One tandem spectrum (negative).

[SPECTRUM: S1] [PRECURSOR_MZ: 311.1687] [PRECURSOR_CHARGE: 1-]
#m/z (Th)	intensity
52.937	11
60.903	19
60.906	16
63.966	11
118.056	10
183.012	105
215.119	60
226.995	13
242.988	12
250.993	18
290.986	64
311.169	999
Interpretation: C17H27O3S-; most likely C17H28O3S as [M-H]-. No structure assigned. Elutes at 388 s.

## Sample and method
Source: Mus musculus
Mass spectrometer: Thermo Q Exactive HF-X Orbitrap
Study design: Mice carrying the p53 K316P mutation, which shifts p53 toward the cytoplasm, show higher liver lipid levels. Liver lipidomics compared four wild type and four K316P mutant mice to probe the mechanism.
Method: reversed phase C18 lipidomics, positive/negative switching
Extract: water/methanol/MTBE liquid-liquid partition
Genotype: p53 K316P mutant
Material: liver
Strain: C57BL/6J
Data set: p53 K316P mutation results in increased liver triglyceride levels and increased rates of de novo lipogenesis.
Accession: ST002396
